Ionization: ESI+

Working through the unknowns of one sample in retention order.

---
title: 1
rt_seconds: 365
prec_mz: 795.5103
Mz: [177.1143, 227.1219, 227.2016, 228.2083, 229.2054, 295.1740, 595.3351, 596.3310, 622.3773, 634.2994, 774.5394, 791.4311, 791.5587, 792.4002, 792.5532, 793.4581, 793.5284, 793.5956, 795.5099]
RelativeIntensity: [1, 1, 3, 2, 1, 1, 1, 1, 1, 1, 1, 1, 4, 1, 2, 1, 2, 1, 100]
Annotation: Tentative composition C38H76NaO15+. Another ion of the same compound would help confirm this.

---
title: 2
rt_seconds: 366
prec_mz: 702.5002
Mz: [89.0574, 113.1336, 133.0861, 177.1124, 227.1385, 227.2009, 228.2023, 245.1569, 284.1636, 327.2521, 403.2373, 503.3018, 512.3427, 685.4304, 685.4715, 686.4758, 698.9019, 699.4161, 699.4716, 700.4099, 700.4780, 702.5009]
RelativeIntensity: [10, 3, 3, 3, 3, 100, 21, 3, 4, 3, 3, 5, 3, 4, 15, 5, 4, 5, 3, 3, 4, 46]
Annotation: Tentative composition C34H72NO13+. This scan alone may not settle the call.
Peak formulas, by exact mass: 702.5009 precursor | 685.4715 C34H69O13+ loss of NH3 | 227.2009 C14H27O2+

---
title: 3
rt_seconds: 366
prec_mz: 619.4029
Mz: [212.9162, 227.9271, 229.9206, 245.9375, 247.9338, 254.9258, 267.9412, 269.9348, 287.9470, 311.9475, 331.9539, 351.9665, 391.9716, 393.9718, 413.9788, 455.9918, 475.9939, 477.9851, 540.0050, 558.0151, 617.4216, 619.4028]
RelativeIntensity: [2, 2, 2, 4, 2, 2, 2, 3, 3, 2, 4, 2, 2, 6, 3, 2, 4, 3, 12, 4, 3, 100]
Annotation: Tentative composition C30H60NaO11+. This scan alone may not settle the call.

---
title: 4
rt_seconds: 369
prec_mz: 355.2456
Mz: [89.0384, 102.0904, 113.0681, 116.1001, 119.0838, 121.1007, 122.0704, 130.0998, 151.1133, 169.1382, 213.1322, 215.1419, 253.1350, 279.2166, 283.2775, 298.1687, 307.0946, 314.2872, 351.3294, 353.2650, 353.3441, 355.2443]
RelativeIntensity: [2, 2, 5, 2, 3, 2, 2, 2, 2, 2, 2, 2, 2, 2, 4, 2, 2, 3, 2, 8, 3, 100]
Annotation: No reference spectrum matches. Formula: undetermined. Fragments with one fitting formula: 121.1007 C9H13+, 89.0384 C7H5+.

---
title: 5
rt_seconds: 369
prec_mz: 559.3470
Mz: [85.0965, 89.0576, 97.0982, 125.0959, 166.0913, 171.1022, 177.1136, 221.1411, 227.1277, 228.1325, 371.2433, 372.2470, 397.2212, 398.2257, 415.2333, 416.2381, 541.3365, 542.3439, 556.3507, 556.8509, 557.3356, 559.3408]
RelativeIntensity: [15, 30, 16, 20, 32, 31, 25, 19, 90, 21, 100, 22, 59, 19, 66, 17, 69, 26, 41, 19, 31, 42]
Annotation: Tentative composition C29H51O10+.
Peak formulas, by exact mass: 542.3439 C29H50O9+• | 541.3365 C29H49O9+ loss of H2O | 415.2333 C21H35O8+ | 397.2212 C21H33O7+ | 371.2433 C20H35O6+ | 227.1277 C12H19O4+ | 171.1022 C9H15O3+ | 125.0959 C8H13O+

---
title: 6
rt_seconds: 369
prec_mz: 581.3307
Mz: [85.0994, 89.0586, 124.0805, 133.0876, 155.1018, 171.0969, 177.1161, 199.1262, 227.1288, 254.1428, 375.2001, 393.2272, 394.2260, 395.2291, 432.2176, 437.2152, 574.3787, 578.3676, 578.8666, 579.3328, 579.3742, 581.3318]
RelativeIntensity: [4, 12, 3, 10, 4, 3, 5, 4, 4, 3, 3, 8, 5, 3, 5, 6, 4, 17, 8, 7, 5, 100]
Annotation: Composition C29H50NaO10+; not identified further. This scan alone may not settle the call.

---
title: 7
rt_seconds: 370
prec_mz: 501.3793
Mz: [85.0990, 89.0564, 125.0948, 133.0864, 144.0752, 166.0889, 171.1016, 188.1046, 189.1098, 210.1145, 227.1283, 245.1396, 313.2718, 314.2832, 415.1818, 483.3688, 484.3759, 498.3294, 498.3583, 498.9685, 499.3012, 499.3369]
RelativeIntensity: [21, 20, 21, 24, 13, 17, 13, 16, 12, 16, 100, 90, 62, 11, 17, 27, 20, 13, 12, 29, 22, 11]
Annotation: Tentative composition C28H53O7+. This scan alone may not settle the call.

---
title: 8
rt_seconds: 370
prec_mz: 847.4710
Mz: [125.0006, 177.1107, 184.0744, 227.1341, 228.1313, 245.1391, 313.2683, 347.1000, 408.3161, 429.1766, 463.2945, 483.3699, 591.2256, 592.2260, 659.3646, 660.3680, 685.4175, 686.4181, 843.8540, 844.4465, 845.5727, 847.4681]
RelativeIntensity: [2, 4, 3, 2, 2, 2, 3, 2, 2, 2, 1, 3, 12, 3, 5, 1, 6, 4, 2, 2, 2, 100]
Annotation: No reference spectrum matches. Formula: undetermined. Mass differences fit C6H10O5 to 685.4175.

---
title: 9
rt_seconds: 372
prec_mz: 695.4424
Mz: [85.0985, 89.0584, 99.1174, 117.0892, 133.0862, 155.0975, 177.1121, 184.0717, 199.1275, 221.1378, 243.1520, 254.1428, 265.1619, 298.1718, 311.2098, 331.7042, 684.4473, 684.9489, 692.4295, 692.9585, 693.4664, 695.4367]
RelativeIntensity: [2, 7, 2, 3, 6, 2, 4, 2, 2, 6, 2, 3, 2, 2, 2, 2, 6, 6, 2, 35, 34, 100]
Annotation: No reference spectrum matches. Formula: undetermined. Fragments with one fitting formula: 133.0862 C6H13O3+, 99.1174 C7H15+.

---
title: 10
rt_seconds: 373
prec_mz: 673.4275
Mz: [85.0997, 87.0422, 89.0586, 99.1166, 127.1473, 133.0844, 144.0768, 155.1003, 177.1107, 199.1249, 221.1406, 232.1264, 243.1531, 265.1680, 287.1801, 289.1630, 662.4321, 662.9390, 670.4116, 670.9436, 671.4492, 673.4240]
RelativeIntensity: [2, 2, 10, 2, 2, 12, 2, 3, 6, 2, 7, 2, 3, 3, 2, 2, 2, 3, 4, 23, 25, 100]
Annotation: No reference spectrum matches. Formula: undetermined. Fragments with one fitting formula: 144.0768 C5H10N3O2+, 99.1166 C7H15+.

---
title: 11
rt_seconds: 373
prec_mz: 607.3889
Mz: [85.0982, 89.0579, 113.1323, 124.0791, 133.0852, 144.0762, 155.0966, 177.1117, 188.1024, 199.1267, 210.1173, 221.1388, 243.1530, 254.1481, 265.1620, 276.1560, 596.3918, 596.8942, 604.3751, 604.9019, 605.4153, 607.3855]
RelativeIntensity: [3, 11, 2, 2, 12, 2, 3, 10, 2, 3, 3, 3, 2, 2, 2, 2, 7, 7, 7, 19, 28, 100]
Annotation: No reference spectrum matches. Formula: undetermined. Fragments with one fitting formula: 144.0762 C5H10N3O2+, 113.1323 C8H17+.

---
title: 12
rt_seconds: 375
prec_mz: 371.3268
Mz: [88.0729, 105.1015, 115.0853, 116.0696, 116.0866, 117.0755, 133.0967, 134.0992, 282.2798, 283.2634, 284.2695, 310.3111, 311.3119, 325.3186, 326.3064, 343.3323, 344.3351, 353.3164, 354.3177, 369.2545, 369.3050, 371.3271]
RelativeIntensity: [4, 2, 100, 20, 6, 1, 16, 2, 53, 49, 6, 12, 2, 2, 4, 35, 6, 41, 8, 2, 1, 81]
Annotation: Composition C21H43N2O3+; not identified further.
Peak formulas, by exact mass: 371.3271 precursor | 353.3164 C21H41N2O2+ loss of H2O | 343.3323 C20H43N2O2+ loss of CO | 326.3064 C20H40NO2+ loss of CH3NO | 310.3111 C20H40NO+ loss of CH3NO2 | 283.2634 C18H35O2+ loss of C3H8N2O | 282.2798 C18H36NO+ loss of C3H7NO2 | 133.0967 C5H13N2O2+ | 116.0696 C5H10NO2+

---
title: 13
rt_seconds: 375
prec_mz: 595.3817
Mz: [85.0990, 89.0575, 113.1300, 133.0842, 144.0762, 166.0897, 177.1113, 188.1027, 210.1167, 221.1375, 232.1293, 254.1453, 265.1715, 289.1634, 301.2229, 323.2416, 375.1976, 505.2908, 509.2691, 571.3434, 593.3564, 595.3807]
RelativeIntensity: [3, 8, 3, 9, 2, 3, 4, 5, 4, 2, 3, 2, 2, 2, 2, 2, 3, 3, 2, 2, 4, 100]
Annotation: Tentative composition C33H55O9+. This scan alone may not settle the call.

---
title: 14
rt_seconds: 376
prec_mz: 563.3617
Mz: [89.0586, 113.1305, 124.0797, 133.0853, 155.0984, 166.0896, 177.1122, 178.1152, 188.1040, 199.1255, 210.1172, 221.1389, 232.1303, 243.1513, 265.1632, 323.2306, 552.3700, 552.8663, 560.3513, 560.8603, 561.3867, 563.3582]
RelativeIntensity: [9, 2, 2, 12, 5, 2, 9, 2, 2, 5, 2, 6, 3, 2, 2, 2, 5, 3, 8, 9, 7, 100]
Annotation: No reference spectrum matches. Formula: undetermined.

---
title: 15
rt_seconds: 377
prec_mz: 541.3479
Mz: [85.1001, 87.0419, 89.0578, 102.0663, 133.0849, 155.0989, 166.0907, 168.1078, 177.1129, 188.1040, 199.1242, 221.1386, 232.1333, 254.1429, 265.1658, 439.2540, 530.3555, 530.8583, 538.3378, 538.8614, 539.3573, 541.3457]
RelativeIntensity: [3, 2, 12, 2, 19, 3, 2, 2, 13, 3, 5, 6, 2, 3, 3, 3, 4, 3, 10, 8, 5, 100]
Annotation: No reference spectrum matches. Formula: undetermined. Fragments with one fitting formula: 102.0663 C3H8N3O+.

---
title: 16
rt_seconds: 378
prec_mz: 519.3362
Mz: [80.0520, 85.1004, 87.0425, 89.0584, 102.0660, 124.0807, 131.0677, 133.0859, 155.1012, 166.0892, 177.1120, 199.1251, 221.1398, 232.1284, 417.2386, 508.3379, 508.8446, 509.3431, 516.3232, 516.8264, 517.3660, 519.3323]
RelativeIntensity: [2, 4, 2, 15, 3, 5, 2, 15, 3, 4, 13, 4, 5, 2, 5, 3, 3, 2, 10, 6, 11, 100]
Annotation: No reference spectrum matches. Formula: undetermined. Fragments with one fitting formula: 133.0859 C6H13O3+, 102.0660 C3H8N3O+, 85.1004 C6H13+.

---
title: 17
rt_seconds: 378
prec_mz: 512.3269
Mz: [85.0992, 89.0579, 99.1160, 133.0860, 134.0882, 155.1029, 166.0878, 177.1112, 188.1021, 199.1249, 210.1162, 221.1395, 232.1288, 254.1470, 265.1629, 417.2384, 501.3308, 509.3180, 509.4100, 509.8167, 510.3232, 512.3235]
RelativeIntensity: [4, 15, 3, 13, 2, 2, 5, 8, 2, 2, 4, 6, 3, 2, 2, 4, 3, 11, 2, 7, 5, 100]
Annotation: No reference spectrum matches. Formula: undetermined. Fragments with one fitting formula: 133.0860 C6H13O3+.

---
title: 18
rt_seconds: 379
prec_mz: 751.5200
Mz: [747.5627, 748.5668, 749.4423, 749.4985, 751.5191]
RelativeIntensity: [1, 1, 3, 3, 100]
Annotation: Tentative composition C43H77O6P2+. This scan alone may not settle the call.

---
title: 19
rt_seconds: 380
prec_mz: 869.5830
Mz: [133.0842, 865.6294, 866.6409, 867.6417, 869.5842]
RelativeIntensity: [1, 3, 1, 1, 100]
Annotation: Tentative composition C42H86NaO16+. Another ion of the same compound would help confirm this.

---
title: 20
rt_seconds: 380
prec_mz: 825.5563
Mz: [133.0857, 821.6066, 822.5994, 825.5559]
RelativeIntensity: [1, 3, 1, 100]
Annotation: Tentative composition C40H82NaO15+. Another ion of the same compound would help confirm this.

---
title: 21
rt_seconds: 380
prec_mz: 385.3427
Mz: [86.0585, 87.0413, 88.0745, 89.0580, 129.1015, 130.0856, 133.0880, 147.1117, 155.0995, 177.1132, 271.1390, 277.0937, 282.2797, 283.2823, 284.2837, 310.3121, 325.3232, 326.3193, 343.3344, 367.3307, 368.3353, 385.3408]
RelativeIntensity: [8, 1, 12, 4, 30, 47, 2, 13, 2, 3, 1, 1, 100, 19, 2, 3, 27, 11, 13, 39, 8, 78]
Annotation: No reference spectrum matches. Ranked ion formulas (unconfirmed): C22H45N2O3+ 0.88. The first would be C22H44N2O3 as [M+H]+. Under C22H45N2O3+: main product ions: 367.3307 C22H43N2O2+, 282.2797 C18H36NO+, 147.1117 C6H15N2O2+, 130.0856 C6H12NO2+, 129.1015 C6H13N2O+. Mass differences fit H2O to 367.3307.

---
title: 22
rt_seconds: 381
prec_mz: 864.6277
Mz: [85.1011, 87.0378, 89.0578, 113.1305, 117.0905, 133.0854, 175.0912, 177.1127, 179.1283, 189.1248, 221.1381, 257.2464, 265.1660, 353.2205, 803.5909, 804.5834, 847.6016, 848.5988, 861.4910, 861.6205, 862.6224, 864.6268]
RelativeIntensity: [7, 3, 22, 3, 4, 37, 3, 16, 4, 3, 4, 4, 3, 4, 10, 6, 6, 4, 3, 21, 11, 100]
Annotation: Ion C42H90NO16+, likely [M+NH4]+ of C42H86O16; structure open. This scan alone may not settle the call.
Peak formulas, by exact mass: 847.6016 C42H87O16+ loss of NH3 | 353.2205 C19H31NO5+• | 257.2464 C16H33O2+ | 221.1381 C10H21O5+ | 179.1283 C8H19O4+ | 177.1127 C8H17O4+ | 133.0854 C6H13O3+ | 117.0905 C6H13O2+ | 85.1011 C6H13+
Candidates for C42H86O16 [M+NH4]+, with the chance of each: CCCCCCCCCCCCOCCOCCOCCOCCOCCOCCOCCOCCOCCOCCOCCOCCOCCOCCOCCO, p=19% | not listed, p=81%
